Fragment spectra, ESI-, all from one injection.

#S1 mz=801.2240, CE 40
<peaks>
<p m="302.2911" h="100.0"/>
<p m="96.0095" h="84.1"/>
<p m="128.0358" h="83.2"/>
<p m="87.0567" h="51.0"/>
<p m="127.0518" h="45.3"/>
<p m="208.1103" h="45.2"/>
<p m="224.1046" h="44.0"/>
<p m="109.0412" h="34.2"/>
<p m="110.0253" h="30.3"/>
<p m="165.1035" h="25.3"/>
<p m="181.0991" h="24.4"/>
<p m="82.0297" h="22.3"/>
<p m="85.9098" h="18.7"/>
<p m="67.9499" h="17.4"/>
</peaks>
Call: Unknown. The spectrum may be mixed. Eluted at 737 s.

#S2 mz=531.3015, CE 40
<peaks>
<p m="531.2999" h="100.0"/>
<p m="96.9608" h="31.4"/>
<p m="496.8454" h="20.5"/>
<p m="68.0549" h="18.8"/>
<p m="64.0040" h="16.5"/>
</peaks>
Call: Tentatively 5b-Cyprinol sulfate, CC(CCCC(CO)COS(=O)(=O)O)C1CCC2C3C(O)CC4CC(O)CCC4(C)C3CC(O)C12C or a related isomer (C27H48O8S, [M-H]-). Eluted at 772 s.

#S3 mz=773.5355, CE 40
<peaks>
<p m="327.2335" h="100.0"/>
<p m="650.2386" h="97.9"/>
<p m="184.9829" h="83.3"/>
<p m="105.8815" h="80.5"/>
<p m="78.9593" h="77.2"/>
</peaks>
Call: Fragment formulas: 327.2335 C22H31O2-, 78.9593 O3P-. Likely the lipid PA 38:2 (C41H77O8P, [M+HCOO]-). Much of the strong signal is not assigned to this ion. Eluted at 842 s.

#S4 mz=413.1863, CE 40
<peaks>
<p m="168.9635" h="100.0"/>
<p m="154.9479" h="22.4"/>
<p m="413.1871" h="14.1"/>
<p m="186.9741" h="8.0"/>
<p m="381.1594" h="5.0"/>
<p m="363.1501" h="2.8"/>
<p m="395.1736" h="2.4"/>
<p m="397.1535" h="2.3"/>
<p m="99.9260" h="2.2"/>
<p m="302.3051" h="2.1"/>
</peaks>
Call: Ranked ion formulas (unconfirmed): C17H33O9S- (49% of fragment height). Eluted at 843 s.

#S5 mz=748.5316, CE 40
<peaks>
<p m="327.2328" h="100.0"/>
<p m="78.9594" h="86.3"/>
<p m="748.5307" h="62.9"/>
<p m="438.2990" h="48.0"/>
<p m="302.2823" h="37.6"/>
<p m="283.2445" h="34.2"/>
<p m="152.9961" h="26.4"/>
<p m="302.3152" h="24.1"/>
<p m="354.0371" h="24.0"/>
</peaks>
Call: Fragment formulas: 438.2990 C21H45NO6P-, 283.2445 C21H31-, 152.9961 C3H6O5P-, 78.9594 O3P-. The ion is C43H75NO7P-. Likely class: Glycerophospholipids. (p = 0.99). Eluted at 863 s.

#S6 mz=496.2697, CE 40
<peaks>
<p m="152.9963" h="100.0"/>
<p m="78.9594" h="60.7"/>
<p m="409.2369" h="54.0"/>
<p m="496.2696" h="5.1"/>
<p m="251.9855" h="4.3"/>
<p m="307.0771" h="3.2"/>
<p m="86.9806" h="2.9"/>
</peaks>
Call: Assigned ions: 409.2369 C19H38O7P-, 152.9963 C3H6O5P-, 78.9594 O3P-. Likely the lipid LPS 16:0 (C22H44NO9P, [M-H]-). (p = 0.87). Eluted at 871 s.

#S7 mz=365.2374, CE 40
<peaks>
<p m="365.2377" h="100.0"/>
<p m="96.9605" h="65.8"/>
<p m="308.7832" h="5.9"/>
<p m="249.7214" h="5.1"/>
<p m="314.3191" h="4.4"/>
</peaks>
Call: Likely formula C18H38O5S ([M-H]-, ion C18H37O5S-). Likely class: Organic sulfuric acids and derivatives. (p = 0.75). Eluted at 891 s.
Chance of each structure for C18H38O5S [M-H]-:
- {[(12S)-12-hydroxyoctadecyl]oxy}sulfonic acid, CCCCCCC(O)CCCCCCCCCCCOS(=O)(=O)O (0.24)
- 10-hydroxyoctadecyl hydrogen sulfate, CCCCCCCCC(O)CCCCCCCCCOS(=O)(=O)O (0.07)
- 2-hydroxyoctadecyl hydrogen sulfate, CCCCCCCCCCCCCCCCC(O)COS(=O)(=O)O (0.05)
- other (0.64)

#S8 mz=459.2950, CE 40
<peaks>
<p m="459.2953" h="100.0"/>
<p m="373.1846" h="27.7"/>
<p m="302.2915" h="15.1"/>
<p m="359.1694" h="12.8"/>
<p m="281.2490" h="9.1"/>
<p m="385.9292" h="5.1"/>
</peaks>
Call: Main product ions: 373.1846 C22H29O3S-, 359.1694 C21H27O3S-. Best ion formula, uncertain: C28H43O3S-. (p = 0.50). Eluted at 902 s.

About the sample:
Source: Mus musculus
Instrument: Thermo Q Exactive HF hybrid Orbitrap
Sample metadata: strain: C57 (wild-type control for Shank3b); material: anterior cingulate cortex; genotype: wild type; sample source: Anterior Cingulate Cortex; treatment: WT; chromatography: Reversed phase; Thermo Hypersil GOLD aQ (100 x 2.1mm,1.9um)
Project: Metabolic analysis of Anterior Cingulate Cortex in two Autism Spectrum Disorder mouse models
